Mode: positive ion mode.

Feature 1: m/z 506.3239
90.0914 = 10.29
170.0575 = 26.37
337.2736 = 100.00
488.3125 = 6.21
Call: Tentatively CCCCCC=CCC=CCCCCCCCC(=O)OC(CO)COP(=O)(O)OCCN(C)C or a related isomer (C25H48NO7P, [M+H]+). Likely class: Glycerophospholipids. Estimated probability 0.69. It comes off at 16.2 min.
Ranked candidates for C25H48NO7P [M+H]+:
  CCCCCC=CCC=CCCCCCCCC(=O)OC(CO)COP(=O)(O)OCCN(C)C 0.69
  other 0.31
Assigned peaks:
  90.0914 C4H12NO+
  170.0575 C4H13NO4P+
  337.2736 C21H37O3+ (C4H12NO4P lost)
  488.3125 C25H47NO6P+ (H2O lost)

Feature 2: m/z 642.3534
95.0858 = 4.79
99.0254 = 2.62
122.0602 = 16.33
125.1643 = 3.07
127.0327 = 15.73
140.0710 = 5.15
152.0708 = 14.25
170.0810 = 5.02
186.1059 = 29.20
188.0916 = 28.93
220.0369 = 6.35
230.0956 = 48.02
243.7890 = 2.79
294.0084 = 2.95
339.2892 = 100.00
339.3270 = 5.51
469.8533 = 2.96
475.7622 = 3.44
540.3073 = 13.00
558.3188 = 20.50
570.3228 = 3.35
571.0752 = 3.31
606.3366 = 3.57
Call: By mass alone: 152.0708 C8H10NO2+, 140.0710 C7H10NO2+, 122.0602 C7H8NO+. It comes off at 16.2 min.

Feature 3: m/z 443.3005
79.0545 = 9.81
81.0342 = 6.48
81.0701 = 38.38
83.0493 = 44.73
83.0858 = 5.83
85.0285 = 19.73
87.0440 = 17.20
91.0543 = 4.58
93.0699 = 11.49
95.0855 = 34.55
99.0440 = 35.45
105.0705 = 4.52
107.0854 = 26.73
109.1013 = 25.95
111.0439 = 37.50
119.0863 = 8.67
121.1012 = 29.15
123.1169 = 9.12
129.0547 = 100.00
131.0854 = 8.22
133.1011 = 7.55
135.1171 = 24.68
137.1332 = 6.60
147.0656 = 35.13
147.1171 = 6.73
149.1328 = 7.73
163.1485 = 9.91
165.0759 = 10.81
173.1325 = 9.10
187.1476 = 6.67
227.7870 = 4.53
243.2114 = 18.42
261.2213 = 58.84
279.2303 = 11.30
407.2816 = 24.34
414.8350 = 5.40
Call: Tentatively the lipid FA 18:3 ester of mannitol (C24H42O7, [M+H]+). Estimated probability 0.61. It comes off at 16.3 min.
Assigned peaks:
  79.0545 C6H7+
  81.0342 C5H5O+
  81.0701 C6H9+
  83.0493 C5H7O+
  83.0858 C6H11+
  85.0285 C4H5O2+
  87.0440 C4H7O2+
  91.0543 C7H7+
  93.0699 C7H9+
  95.0855 C7H11+
  99.0440 C5H7O2+
  105.0705 C8H9+
  107.0854 C8H11+
  109.1013 C8H13+
  111.0439 C6H7O2+
  119.0863 C9H11+
  121.1012 C9H13+
  123.1169 C9H15+
  129.0547 C6H9O3+
  131.0854 C10H11+
  133.1011 C10H13+
  135.1171 C10H15+
  137.1332 C10H17+
  147.0656 C6H11O4+
  147.1171 C11H15+
  149.1328 C11H17+
  163.1485 C12H19+
  165.0759 C6H13O5+
  173.1325 C13H17+
  187.1476 C14H19+
  243.2114 C18H27+
  261.2213 C18H29O+ (C6H14O6 lost)
  407.2816 C24H39O5+ (2 H2O lost)

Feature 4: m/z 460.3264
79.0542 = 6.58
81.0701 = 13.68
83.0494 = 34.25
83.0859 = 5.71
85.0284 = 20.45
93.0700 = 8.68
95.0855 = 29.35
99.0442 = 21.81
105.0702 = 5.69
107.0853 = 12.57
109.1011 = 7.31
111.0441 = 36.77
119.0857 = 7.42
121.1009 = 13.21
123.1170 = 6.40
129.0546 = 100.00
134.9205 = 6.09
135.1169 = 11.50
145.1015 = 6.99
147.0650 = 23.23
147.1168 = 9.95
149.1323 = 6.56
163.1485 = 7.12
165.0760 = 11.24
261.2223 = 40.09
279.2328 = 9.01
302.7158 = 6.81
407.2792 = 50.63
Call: Tentatively the lipid FA 18:3 ester of mannitol (C24H42O7, [M+NH4]+). Estimated probability 0.50. It comes off at 16.3 min.
Assigned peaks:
  79.0542 C6H7+
  81.0701 C6H9+
  83.0494 C5H7O+
  83.0859 C6H11+
  85.0284 C4H5O2+
  93.0700 C7H9+
  95.0855 C7H11+
  99.0442 C5H7O2+
  105.0702 C8H9+
  107.0853 C8H11+
  109.1011 C8H13+
  111.0441 C6H7O2+
  119.0857 C9H11+
  121.1009 C9H13+
  123.1170 C9H15+
  129.0546 C6H9O3+
  135.1169 C10H15+
  145.1015 C11H13+
  147.0650 C6H11O4+
  147.1168 C11H15+
  149.1323 C11H17+
  163.1485 C12H19+
  165.0760 C6H13O5+
  279.2328 C18H31O2+ (C6H15NO5 lost)
  407.2792 C24H39O5+ (2 H2O + NH3 lost)

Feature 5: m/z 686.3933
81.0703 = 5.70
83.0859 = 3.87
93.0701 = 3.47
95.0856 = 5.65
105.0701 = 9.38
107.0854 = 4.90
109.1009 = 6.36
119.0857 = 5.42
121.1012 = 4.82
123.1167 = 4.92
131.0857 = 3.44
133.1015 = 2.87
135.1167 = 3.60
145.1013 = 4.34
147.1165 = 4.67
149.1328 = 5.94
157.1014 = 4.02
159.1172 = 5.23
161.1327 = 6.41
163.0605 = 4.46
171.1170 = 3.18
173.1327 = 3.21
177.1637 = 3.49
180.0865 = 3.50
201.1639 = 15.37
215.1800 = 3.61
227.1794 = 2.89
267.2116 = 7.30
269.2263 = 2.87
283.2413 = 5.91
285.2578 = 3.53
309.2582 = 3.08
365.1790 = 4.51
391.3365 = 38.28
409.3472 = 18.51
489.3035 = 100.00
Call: Ion C35H60NO10S+, likely [M+NH4]+ of C35H56O10S; structure open. Estimated probability 0.73. It comes off at 16.4 min.
Assigned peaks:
  81.0703 C6H9+
  95.0856 C7H11+
  105.0701 C8H9+
  107.0854 C8H11+
  109.1009 C8H13+
  119.0857 C9H11+
  121.1012 C9H13+
  123.1167 C9H15+
  145.1013 C11H13+
  147.1165 C11H15+
  149.1328 C11H17+
  157.1014 C12H13+
  159.1172 C12H15+
  161.1327 C12H17+
  163.0605 C6H11O5+
  201.1639 C15H21+
  267.2116 C20H27+
  283.2413 C21H31+
  391.3365 C29H43+
  409.3472 C29H45O+

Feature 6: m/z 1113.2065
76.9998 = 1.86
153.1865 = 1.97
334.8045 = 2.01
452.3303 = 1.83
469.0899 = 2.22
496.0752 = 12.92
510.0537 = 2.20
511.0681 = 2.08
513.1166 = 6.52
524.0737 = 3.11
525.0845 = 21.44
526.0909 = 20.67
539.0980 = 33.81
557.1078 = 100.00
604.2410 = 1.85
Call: Best ion formula, uncertain: C60H41O22+. Much of the strong signal is not assigned to this ion. It comes off at 16.5 min.

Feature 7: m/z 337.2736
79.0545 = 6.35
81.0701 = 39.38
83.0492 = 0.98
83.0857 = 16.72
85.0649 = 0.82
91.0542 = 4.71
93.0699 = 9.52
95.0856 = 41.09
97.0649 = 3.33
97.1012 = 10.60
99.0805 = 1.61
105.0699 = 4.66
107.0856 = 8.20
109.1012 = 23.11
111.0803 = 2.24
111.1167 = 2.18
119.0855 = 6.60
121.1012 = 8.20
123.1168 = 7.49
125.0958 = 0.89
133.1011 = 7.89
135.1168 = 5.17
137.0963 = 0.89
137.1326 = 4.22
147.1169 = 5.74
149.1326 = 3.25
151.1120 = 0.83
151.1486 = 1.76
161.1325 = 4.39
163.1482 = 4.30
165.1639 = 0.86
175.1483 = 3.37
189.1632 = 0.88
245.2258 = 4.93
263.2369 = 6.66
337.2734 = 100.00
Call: Ion C21H37O3+, likely [M+H-H2O]+ of C21H38O4; structure open. Estimated probability 0.88. It comes off at 16.6 min.
Assigned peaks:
  79.0545 C6H7+
  81.0701 C6H9+
  83.0857 C6H11+
  91.0542 C7H7+
  93.0699 C7H9+
  95.0856 C7H11+
  97.0649 C6H9O+
  97.1012 C7H13+
  105.0699 C8H9+
  107.0856 C8H11+
  109.1012 C8H13+
  111.0803 C7H11O+
  111.1167 C8H15+
  119.0855 C9H11+
  121.1012 C9H13+
  123.1168 C9H15+
  133.1011 C10H13+
  135.1168 C10H15+
  137.1326 C10H17+
  147.1169 C11H15+ (C10H22O3 lost)
  149.1326 C11H17+ (C10H20O3 lost)
  151.1486 C11H19+ (C10H18O3 lost)
  161.1325 C12H17+ (C9H20O3 lost)
  163.1482 C12H19+ (C9H18O3 lost)
  175.1483 C13H19+ (C8H18O3 lost)
  245.2258 C18H29+ (C3H8O3 lost)
  263.2369 C18H31O+ (C3H6O2 lost)
  337.2734 precursor

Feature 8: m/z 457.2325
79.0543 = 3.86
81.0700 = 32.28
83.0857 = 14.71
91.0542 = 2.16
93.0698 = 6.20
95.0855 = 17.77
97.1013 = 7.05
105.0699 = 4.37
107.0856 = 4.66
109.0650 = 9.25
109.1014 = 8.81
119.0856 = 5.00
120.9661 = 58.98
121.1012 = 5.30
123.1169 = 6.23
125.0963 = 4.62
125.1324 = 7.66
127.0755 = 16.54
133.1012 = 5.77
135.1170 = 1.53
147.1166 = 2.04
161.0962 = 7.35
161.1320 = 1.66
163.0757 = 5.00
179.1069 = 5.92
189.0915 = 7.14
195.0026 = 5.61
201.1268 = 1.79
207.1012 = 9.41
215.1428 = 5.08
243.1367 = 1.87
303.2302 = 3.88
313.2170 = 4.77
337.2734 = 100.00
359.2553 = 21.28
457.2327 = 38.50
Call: Ion formula C21H39NaO7P+; adduct and structure open. It comes off at 16.6 min.

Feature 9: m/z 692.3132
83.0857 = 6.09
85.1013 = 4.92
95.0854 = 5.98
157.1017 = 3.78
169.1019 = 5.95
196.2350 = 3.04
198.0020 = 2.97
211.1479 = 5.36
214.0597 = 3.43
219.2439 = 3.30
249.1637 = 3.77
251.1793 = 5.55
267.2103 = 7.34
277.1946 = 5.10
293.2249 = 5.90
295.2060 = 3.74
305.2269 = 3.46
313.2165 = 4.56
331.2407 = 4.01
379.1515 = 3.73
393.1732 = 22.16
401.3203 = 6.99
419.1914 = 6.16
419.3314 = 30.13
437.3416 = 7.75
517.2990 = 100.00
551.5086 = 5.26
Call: By mass alone: 169.1019 C13H13+, 95.0854 C7H11+, 83.0857 C6H11+. It comes off at 16.6 min.

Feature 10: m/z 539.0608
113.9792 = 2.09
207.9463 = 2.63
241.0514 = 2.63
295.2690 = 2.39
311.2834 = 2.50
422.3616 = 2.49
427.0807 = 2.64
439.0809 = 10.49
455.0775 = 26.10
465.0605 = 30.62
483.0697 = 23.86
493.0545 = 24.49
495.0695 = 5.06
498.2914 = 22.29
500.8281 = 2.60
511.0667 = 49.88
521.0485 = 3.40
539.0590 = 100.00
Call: Mass differences fit CO to 511.0667, CO2 to 495.0695, CH2O2 to 493.0545, C2H2O3 to 465.0605. Candidate ion formulas, none certain: C29H20BrN2O4+ (score 0.12, explains 73%); C27H16NaO11+ (score 0.11, explains 73%). It comes off at 16.6 min.

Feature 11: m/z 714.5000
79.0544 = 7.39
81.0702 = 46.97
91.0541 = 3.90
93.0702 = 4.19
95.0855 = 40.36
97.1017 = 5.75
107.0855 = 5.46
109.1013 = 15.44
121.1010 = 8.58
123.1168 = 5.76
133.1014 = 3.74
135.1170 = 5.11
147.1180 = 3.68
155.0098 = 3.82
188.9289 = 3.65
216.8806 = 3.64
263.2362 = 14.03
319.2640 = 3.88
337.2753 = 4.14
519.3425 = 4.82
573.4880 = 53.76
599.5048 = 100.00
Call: By mass alone: 135.1170 C10H15+, 123.1168 C9H15+, 121.1010 C9H13+, 109.1013 C8H13+, 107.0855 C8H11+, 97.1017 C7H13+, 95.0855 C7H11+, 81.0702 C6H9+, 79.0544 C6H7+. It comes off at 16.6 min.

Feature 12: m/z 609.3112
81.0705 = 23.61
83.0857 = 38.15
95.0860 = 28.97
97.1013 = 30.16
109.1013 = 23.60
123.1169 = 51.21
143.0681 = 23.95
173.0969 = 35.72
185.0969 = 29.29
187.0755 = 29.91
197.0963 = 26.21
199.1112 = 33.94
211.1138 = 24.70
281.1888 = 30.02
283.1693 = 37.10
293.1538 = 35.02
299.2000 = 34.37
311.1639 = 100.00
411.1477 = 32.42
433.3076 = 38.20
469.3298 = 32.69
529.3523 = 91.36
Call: Mass differences fit SO3 to 529.3523. By mass alone: 123.1169 C9H15+, 109.1013 C8H13+, 97.1013 C7H13+, 95.0860 C7H11+, 83.0857 C6H11+, 81.0705 C6H9+. It comes off at 16.7 min.

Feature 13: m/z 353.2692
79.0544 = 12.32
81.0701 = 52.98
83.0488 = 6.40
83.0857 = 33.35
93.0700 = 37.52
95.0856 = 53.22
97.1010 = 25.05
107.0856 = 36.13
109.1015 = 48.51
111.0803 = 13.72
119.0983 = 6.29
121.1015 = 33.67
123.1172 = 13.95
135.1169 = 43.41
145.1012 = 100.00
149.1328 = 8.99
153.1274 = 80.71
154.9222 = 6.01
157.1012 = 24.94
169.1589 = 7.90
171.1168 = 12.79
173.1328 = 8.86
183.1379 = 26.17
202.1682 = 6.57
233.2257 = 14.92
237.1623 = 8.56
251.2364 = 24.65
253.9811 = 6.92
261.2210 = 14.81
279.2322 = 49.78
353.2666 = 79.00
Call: Tentatively the lipid MG 18:3 (C21H36O4, [M+H]+). Estimated probability 0.56. It comes off at 16.7 min.
Assigned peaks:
  79.0544 C6H7+
  81.0701 C6H9+
  83.0488 C5H7O+
  83.0857 C6H11+
  93.0700 C7H9+
  95.0856 C7H11+
  97.1010 C7H13+
  107.0856 C8H11+
  109.1015 C8H13+
  111.0803 C7H11O+
  121.1015 C9H13+
  123.1172 C9H15+
  135.1169 C10H15+
  145.1012 C11H13+
  149.1328 C11H17+
  153.1274 C10H17O+
  157.1012 C12H13+ (C9H24O4 lost)
  169.1589 C11H21O+ (C10H16O3 lost)
  171.1168 C13H15+ (C8H22O4 lost)
  173.1328 C13H17+ (C8H20O4 lost)
  183.1379 C11H19O2+ (C10H18O2 lost)
  233.2257 C17H29+ (C4H8O4 lost)
  251.2364 C17H31O+ (C4H6O3 lost)
  261.2210 C18H29O+ (C3H8O3 lost)
  279.2322 C18H31O2+ (C3H6O2 lost)
  353.2666 precursor

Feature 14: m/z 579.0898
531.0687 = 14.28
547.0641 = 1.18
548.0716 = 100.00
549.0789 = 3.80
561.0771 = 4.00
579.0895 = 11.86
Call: Best ion formula, uncertain: C30H20NaO11+. Estimated probability 0.61. It comes off at 16.7 min.
Assigned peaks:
  531.0687 C29H16NaO9+ (CH4O2 lost)
  548.0716 C29H17NaO10+•
  561.0771 C30H18NaO10+ (H2O lost)
  579.0895 precursor

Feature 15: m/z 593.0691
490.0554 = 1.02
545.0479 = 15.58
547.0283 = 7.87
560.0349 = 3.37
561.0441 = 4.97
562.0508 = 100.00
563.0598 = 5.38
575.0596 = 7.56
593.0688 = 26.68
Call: Best ion formula, uncertain: C30H18NaO12+. Estimated probability 0.51. It comes off at 16.7 min.
Assigned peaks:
  562.0508 C29H15NaO11+•
  563.0598 C29H16NaO11+ (CH2O lost)
  575.0596 C30H16NaO11+ (H2O lost)
  593.0688 precursor

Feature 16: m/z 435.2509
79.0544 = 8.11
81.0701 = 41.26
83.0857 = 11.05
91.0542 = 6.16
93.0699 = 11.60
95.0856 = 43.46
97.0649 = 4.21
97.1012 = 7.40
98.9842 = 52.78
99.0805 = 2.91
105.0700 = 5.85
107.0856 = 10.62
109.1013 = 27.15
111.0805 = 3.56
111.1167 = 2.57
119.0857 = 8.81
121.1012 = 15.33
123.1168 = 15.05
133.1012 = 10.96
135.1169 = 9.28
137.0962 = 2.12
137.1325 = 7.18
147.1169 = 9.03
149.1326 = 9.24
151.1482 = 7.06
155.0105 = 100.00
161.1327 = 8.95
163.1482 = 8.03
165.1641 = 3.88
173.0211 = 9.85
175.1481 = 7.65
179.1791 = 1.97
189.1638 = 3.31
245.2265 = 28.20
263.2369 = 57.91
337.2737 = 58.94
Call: Tentatively the lipid LPA 18:2 (C21H39O7P, [M+H]+). Estimated probability 0.50. It comes off at 16.8 min.
Assigned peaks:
  79.0544 C6H7+
  81.0701 C6H9+
  83.0857 C6H11+
  91.0542 C7H7+
  93.0699 C7H9+
  95.0856 C7H11+
  97.0649 C6H9O+
  97.1012 C7H13+
  98.9842 H4O4P+
  105.0700 C8H9+
  107.0856 C8H11+
  109.1013 C8H13+
  119.0857 C9H11+
  121.1012 C9H13+
  123.1168 C9H15+
  133.1012 C10H13+
  135.1169 C10H15+
  137.1325 C10H17+
  147.1169 C11H15+
  149.1326 C11H17+
  151.1482 C11H19+
  155.0105 C3H8O5P+
  161.1327 C12H17+
  163.1482 C12H19+
  173.0211 C3H10O6P+
  175.1481 C13H19+
  245.2265 C18H29+ (C3H11O7P lost)
  263.2369 C18H31O+ (C3H9O6P lost)
  337.2737 C21H37O3+ (H3PO4 lost)

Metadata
Organism: Fusarium culmorum
Instrument: Q-Exactive
Preparation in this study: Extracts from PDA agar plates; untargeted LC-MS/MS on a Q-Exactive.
Medium: PDA agar
Treatment: monoculture
Study: Fusarium - Serratia Interaction
Accession: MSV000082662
